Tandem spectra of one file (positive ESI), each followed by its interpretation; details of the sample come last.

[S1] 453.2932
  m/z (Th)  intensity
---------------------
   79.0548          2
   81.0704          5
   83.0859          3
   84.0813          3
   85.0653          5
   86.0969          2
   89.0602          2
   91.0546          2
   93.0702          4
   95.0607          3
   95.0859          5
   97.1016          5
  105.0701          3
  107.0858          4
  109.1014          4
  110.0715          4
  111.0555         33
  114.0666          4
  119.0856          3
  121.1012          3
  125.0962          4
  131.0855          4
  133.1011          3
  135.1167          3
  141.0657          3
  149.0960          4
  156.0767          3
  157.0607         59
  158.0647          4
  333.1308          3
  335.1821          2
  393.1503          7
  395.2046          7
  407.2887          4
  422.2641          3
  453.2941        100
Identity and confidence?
Tentative composition C24H41N2O6+. (p = 0.76). Observed at 246 s.
Fragment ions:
79.0548 C6H7+
81.0704 C6H9+
83.0859 C6H11+
84.0813 C5H10N+
85.0653 C5H9O+
91.0546 C7H7+
93.0702 C7H9+
95.0607 C5H7N2+
95.0859 C7H11+
97.1016 C7H13+
105.0701 C8H9+
107.0858 C8H11+
109.1014 C8H13+
111.0555 C5H7N2O+
119.0856 C9H11+
121.1012 C9H13+
125.0962 C8H13O+
131.0855 C10H11+
135.1167 C10H15+
141.0657 C6H9N2O2+
149.0960 C10H13O+
157.0607 C6H9N2O3+
407.2887 C23H39N2O4+ (loss of CH2O2)
453.2941 precursor

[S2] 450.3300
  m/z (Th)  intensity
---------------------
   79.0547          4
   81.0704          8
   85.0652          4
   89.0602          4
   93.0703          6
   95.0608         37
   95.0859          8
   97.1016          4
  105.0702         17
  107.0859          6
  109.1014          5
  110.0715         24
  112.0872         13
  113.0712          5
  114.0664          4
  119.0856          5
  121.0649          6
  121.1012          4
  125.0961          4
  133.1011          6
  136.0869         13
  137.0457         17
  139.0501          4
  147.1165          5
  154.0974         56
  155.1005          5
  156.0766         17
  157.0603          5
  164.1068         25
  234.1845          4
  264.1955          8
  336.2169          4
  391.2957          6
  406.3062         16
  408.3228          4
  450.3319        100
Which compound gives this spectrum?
Tentative composition C25H44N3O4+. (p = 0.59). Observed at 243 s.
Fragment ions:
79.0547 C6H7+
81.0704 C6H9+
85.0652 C5H9O+
93.0703 C7H9+
95.0608 C5H7N2+
95.0859 C7H11+
97.1016 C7H13+
105.0702 C8H9+
107.0859 C8H11+
109.1014 C8H13+
110.0715 C5H8N3+
112.0872 C5H10N3+
113.0712 C5H9N2O+
114.0664 C4H8N3O+
119.0856 C9H11+
121.0649 C8H9O+
121.1012 C9H13+
125.0961 C8H13O+
136.0869 C7H10N3+
147.1165 C11H15+
154.0974 C7H12N3O+
156.0766 C6H10N3O2+
157.0603 C6H9N2O3+
164.1068 C10H14NO+
234.1845 C15H24NO+
264.1955 C16H26NO2+
336.2169 C19H30NO4+
391.2957 C23H39N2O3+ (loss of C2H5NO)
406.3062 C23H40N3O3+ (loss of C2H4O)
408.3228 C23H42N3O3+ (loss of C2H2O)
450.3319 precursor

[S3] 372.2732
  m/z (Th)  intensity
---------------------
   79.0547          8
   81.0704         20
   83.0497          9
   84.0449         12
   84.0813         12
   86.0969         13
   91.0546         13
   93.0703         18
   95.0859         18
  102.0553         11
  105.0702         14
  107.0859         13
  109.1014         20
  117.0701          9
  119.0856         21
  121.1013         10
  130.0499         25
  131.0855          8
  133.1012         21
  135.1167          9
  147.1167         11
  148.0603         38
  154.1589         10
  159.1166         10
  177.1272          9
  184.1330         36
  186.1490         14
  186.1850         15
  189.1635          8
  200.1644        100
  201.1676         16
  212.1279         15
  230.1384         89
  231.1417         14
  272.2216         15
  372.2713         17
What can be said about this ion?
The ion is C20H38NO5+. A better scan would help confirm this. (p = 0.92). Observed at 241 s.
Fragment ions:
79.0547 C6H7+
81.0704 C6H9+
83.0497 C5H7O+
84.0449 C4H6NO+
84.0813 C5H10N+
86.0969 C5H12N+
91.0546 C7H7+
93.0703 C7H9+
95.0859 C7H11+
102.0553 C4H8NO2+
105.0702 C8H9+
107.0859 C8H11+
109.1014 C8H13+
117.0701 C9H9+
119.0856 C9H11+
121.1013 C9H13+
130.0499 C5H8NO3+
131.0855 C10H11+
135.1167 C10H15+
147.1167 C11H15+
148.0603 C5H10NO4+
154.1589 C10H20N+
159.1166 C12H15+
177.1272 C12H17O+
184.1330 C10H18NO2+
186.1490 C10H20NO2+
186.1850 C11H24NO+
189.1635 C14H21+
200.1644 C11H22NO2+
212.1279 C11H18NO3+
230.1384 C11H20NO4+
272.2216 C15H30NO3+
372.2713 precursor

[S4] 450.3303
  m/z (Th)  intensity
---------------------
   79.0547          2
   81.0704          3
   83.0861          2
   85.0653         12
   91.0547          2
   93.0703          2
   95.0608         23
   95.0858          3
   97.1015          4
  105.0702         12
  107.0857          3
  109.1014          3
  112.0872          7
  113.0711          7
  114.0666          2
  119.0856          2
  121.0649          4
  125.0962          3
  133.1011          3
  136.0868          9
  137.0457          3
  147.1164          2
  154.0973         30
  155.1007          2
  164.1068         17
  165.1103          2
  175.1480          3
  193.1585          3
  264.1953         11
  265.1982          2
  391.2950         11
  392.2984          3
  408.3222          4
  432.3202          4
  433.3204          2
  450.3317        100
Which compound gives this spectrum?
Tentative composition C25H44N3O4+. (p = 0.59). Observed at 248 s.
Fragment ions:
79.0547 C6H7+
81.0704 C6H9+
83.0861 C6H11+
85.0653 C5H9O+
91.0547 C7H7+
93.0703 C7H9+
95.0608 C5H7N2+
95.0858 C7H11+
97.1015 C7H13+
105.0702 C8H9+
107.0857 C8H11+
109.1014 C8H13+
112.0872 C5H10N3+
113.0711 C5H9N2O+
114.0666 C4H8N3O+
119.0856 C9H11+
121.0649 C8H9O+
125.0962 C8H13O+
136.0868 C7H10N3+
147.1164 C11H15+
154.0973 C7H12N3O+
164.1068 C10H14NO+
175.1480 C13H19+
193.1585 C13H21O+
264.1953 C16H26NO2+
391.2950 C23H39N2O3+ (loss of C2H5NO)
408.3222 C23H42N3O3+ (loss of C2H2O)
432.3202 C25H42N3O3+ (loss of H2O)
450.3317 precursor

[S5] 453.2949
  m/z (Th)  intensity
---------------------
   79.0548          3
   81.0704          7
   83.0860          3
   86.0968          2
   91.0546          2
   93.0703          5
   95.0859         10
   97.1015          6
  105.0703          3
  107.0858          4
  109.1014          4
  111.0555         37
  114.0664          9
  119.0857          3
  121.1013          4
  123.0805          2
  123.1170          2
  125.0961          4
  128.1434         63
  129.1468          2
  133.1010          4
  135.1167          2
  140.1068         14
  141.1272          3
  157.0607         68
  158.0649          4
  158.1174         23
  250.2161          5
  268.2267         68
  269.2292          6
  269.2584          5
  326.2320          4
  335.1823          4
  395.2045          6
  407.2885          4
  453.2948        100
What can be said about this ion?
Tentative composition C24H41N2O6+. (p = 0.76). Observed at 258 s.
Fragment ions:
79.0548 C6H7+
81.0704 C6H9+
83.0860 C6H11+
93.0703 C7H9+
95.0859 C7H11+
97.1015 C7H13+
105.0703 C8H9+
107.0858 C8H11+
109.1014 C8H13+
111.0555 C5H7N2O+
119.0857 C9H11+
121.1013 C9H13+
125.0961 C8H13O+
128.1434 C8H18N+
140.1068 C8H14NO+
141.1272 C9H17O+
157.0607 C6H9N2O3+
158.1174 C8H16NO2+
250.2161 C16H28NO+
268.2267 C16H30NO2+
269.2584 C16H33N2O+
326.2320 C18H32NO4+
453.2948 precursor

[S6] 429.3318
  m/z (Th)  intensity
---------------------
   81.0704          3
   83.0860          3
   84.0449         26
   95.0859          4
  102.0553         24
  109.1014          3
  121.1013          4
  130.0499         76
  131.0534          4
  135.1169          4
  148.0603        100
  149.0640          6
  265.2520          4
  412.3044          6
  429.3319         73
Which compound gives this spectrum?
Tentatively the lipid FA 18:1 amide of glutamic acid (C23H41NO5, [M+NH4]+). (p = 0.62). Observed at 249 s.
Fragment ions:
84.0449 C4H6NO+
95.0859 C7H11+
102.0553 C4H8NO2+
121.1013 C9H13+
130.0499 C5H8NO3+
148.0603 C5H10NO4+
412.3044 C23H42NO5+ (loss of NH3)
429.3319 precursor

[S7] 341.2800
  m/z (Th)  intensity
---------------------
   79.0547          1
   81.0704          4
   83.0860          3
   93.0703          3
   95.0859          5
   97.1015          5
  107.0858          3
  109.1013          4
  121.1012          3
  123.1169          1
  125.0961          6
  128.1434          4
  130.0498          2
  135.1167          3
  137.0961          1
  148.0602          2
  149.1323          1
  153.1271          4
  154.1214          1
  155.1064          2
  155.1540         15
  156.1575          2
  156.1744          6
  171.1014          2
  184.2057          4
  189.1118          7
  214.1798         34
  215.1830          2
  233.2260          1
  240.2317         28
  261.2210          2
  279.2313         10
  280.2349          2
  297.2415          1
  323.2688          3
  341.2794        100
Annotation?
Tentative composition C19H37N2O3+. A better scan would help confirm this. (p = 0.72). Observed at 255 s.
Fragment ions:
79.0547 C6H7+
81.0704 C6H9+
83.0860 C6H11+
93.0703 C7H9+
95.0859 C7H11+
97.1015 C7H13+
107.0858 C8H11+
109.1013 C8H13+
121.1012 C9H13+
123.1169 C9H15+
125.0961 C8H13O+
128.1434 C8H18N+
130.0498 C5H8NO3+
135.1167 C10H15+
153.1271 C10H17O+
155.1064 C9H15O2+
155.1540 C9H19N2+
156.1744 C10H22N+
171.1014 C9H15O3+
184.2057 C12H26N+
214.1798 C12H24NO2+
240.2317 C15H30NO+
261.2210 C18H29O+ (loss of CH8N2O2)
279.2313 C18H31O2+ (loss of CH6N2O)
323.2688 C19H35N2O2+ (loss of H2O)
341.2794 precursor

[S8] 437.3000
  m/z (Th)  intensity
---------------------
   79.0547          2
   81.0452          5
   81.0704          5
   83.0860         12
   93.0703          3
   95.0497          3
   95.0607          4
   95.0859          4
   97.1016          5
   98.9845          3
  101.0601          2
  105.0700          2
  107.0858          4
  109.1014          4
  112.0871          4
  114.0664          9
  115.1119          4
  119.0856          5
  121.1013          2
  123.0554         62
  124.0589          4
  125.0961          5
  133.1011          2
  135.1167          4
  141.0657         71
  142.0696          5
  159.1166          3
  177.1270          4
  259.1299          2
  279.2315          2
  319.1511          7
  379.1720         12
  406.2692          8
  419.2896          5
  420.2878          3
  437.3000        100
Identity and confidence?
Likely formula C24H40N2O5 ([M+H]+, ion C24H41N2O5+). (p = 0.74). Observed at 250 s.
Fragment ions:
81.0452 C4H5N2+
81.0704 C6H9+
83.0860 C6H11+
93.0703 C7H9+
95.0607 C5H7N2+
95.0859 C7H11+
97.1016 C7H13+
107.0858 C8H11+
109.1014 C8H13+
115.1119 C7H15O+
119.0856 C9H11+
123.0554 C6H7N2O+
125.0961 C8H13O+
135.1167 C10H15+
141.0657 C6H9N2O2+
159.1166 C12H15+
177.1270 C12H17O+
419.2896 C24H39N2O4+ (loss of H2O)
437.3000 precursor

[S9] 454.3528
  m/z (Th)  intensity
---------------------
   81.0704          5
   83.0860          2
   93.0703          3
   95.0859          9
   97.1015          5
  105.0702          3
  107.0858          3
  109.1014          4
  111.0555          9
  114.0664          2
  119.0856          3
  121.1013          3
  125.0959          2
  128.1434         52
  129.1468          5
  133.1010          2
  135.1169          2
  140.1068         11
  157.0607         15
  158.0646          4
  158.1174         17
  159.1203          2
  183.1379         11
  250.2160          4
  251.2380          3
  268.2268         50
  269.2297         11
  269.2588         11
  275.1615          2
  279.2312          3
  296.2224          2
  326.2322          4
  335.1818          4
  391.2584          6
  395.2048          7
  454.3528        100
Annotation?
Fragments with one fitting formula: 157.0607 C6H9N2O3+, 128.1434 C8H18N+, 121.1013 C9H13+, 119.0856 C9H11+, 111.0555 C5H7N2O+, 109.1014 C8H13+, 107.0858 C8H11+, 97.1015 C7H13+, 95.0859 C7H11+, 93.0703 C7H9+, 81.0704 C6H9+. Observed at 258 s.

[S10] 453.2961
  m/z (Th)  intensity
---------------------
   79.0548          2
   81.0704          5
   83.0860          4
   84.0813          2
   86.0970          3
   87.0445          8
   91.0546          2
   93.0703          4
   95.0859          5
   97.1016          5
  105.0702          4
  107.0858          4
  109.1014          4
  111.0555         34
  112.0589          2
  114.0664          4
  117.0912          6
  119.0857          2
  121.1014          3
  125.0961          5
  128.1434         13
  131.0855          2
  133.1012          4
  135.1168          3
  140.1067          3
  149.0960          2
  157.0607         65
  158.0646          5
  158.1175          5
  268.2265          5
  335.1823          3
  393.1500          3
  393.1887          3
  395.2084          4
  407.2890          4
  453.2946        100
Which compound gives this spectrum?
Tentative composition C24H41N2O6+. (p = 0.76). Observed at 252 s.
Fragment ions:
81.0704 C6H9+
83.0860 C6H11+
87.0445 C4H7O2+
93.0703 C7H9+
95.0859 C7H11+
97.1016 C7H13+
105.0702 C8H9+
107.0858 C8H11+
109.1014 C8H13+
111.0555 C5H7N2O+
117.0912 C6H13O2+
121.1014 C9H13+
125.0961 C8H13O+
128.1434 C8H18N+
135.1168 C10H15+
140.1067 C8H14NO+
157.0607 C6H9N2O3+
158.1175 C8H16NO2+
268.2265 C16H30NO2+
407.2890 C23H39N2O4+ (loss of CH2O2)
453.2946 precursor

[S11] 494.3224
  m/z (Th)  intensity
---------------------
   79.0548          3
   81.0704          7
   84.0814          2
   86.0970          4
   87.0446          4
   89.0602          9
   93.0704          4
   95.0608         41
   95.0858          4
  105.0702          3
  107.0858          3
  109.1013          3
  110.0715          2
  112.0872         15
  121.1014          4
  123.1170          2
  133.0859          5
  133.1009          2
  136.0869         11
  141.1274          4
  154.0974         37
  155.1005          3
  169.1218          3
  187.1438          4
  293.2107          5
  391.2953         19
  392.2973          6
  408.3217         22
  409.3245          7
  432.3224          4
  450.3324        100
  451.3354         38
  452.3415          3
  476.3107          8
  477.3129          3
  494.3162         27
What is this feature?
Tentative composition C26H44N3O6+. Another ion of the same compound would help confirm this. (p = 0.70). Observed at 253 s.
Fragment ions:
81.0704 C6H9+
86.0970 C5H12N+
93.0704 C7H9+
95.0608 C5H7N2+
95.0858 C7H11+
112.0872 C5H10N3+
121.1014 C9H13+
136.0869 C7H10N3+
154.0974 C7H12N3O+
293.2107 C18H29O3+
391.2953 C23H39N2O3+
408.3217 C23H42N3O3+ (loss of C3H2O3)
432.3224 C25H42N3O3+ (loss of CH2O3)
450.3324 C25H44N3O4+ (loss of CO2)
476.3107 C26H42N3O5+ (loss of H2O)

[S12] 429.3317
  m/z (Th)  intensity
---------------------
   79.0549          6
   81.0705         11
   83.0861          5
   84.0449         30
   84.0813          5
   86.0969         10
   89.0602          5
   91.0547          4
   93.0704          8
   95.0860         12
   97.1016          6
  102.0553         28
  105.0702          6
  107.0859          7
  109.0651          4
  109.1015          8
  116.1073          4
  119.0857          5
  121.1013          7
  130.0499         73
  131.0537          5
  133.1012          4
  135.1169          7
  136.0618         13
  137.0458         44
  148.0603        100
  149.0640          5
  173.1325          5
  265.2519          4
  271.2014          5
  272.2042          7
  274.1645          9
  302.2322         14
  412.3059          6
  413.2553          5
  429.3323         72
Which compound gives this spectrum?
Tentatively the lipid FA 18:1 amide of glutamic acid (C23H41NO5, [M+NH4]+). (p = 0.59). Observed at 255 s.
Fragment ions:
79.0549 C6H7+
81.0705 C6H9+
83.0861 C6H11+
84.0449 C4H6NO+
84.0813 C5H10N+
86.0969 C5H12N+
91.0547 C7H7+
93.0704 C7H9+
95.0860 C7H11+
97.1016 C7H13+
102.0553 C4H8NO2+
105.0702 C8H9+
107.0859 C8H11+
109.1015 C8H13+
119.0857 C9H11+
121.1013 C9H13+
130.0499 C5H8NO3+
135.1169 C10H15+
148.0603 C5H10NO4+
173.1325 C13H17+
271.2014 C14H27N2O3+
274.1645 C13H24NO5+
302.2322 C16H32NO4+
412.3059 C23H42NO5+ (loss of NH3)
429.3323 precursor

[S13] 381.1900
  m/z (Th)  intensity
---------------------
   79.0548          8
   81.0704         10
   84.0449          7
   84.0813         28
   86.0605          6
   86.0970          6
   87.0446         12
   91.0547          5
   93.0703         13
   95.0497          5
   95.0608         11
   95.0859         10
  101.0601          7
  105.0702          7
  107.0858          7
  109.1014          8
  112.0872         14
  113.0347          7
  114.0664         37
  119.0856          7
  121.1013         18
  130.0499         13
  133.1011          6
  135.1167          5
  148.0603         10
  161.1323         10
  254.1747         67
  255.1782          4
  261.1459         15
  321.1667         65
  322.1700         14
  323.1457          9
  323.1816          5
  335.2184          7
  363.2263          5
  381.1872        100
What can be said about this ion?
Fragments with one fitting formula: 161.1323 C12H17+, 135.1167 C10H15+, 130.0499 C5H8NO3+, 121.1013 C9H13+, 119.0856 C9H11+, 113.0347 C4H5N2O2+, 109.1014 C8H13+, 107.0858 C8H11+, 105.0702 C8H9+, 95.0859 C7H11+, 95.0608 C5H7N2+, 95.0497 C6H7O+, 93.0703 C7H9+, 91.0547 C7H7+, 87.0446 C4H7O2+, 86.0970 C5H12N+, 86.0605 C4H8NO+, 84.0813 C5H10N+, 84.0449 C4H6NO+, 81.0704 C6H9+, 79.0548 C6H7+. Often a marker: 84.0813 (lysine or pipecolate immonium); isomers are possible. Observed at 254 s.

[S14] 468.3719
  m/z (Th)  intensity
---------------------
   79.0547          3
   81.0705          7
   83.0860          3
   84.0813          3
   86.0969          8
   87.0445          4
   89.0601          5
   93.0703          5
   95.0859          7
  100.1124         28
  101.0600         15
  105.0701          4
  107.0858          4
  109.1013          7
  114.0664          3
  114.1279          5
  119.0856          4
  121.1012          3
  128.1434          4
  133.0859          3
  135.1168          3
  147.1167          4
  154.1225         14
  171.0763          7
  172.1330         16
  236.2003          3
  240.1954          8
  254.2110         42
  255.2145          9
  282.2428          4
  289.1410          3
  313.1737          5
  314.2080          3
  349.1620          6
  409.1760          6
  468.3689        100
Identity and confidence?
Fragments with one fitting formula: 171.0763 C7H11N2O3+, 147.1167 C11H15+, 135.1168 C10H15+, 128.1434 C8H18N+, 121.1012 C9H13+, 119.0856 C9H11+, 114.1279 C7H16N+, 109.1013 C8H13+, 107.0858 C8H11+, 105.0701 C8H9+, 100.1124 C6H14N+, 95.0859 C7H11+, 93.0703 C7H9+, 89.0601 C4H9O2+, 87.0445 C4H7O2+, 86.0969 C5H12N+, 84.0813 C5H10N+, 83.0860 C6H11+, 81.0705 C6H9+, 79.0547 C6H7+. Often a marker: 86.0969 (leucine or isoleucine immonium); isomers are possible. Observed at 257 s.

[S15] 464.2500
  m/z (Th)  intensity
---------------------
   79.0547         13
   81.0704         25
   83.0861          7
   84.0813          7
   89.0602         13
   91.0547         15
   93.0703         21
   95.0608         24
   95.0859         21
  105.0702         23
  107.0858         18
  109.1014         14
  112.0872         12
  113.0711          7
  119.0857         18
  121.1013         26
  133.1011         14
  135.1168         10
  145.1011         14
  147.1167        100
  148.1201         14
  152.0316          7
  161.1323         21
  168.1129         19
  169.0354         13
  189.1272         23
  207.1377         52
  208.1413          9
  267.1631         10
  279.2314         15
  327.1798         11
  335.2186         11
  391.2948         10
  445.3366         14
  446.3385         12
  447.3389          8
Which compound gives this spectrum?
Likely formula C21H34O10 ([M+NH4]+, ion C21H38NO10+). A better scan would help confirm this. (p = 0.79). Observed at 254 s.
Fragment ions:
79.0547 C6H7+
81.0704 C6H9+
83.0861 C6H11+
89.0602 C4H9O2+
91.0547 C7H7+
93.0703 C7H9+
95.0859 C7H11+
105.0702 C8H9+
107.0858 C8H11+
109.1014 C8H13+
119.0857 C9H11+
121.1013 C9H13+
135.1168 C10H15+
145.1011 C11H13+
147.1167 C11H15+
161.1323 C12H17+
169.0354 C4H9O7+
189.1272 C13H17O+
207.1377 C13H19O2+
267.1631 C18H21NO+•
279.2314 C18H31O2+
327.1798 C17H27O6+

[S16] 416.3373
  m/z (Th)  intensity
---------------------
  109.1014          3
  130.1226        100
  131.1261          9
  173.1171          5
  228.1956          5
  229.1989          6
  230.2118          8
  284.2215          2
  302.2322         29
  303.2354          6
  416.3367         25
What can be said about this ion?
Candidate ion formulas, none certain: C23H46NO5+ (75% of fragment height). Top candidate: [M+H]+ of C23H45NO5. Assuming C23H46NO5+: fragments: 302.2322 C16H32NO4+, 230.2118 C13H28NO2+, 228.1956 C13H26NO2+, 173.1171 C9H17O3+, 130.1226 C7H16NO+. Observed at 251 s.

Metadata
Source: Homo sapiens
Acquired on: Q Exactive
Preparation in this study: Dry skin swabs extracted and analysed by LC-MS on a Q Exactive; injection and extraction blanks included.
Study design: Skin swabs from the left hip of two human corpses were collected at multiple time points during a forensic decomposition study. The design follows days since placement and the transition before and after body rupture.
This injection: time: 12 days since placement; clinical group: post rupture; material: skin swab, left hip (dry swab)
Title: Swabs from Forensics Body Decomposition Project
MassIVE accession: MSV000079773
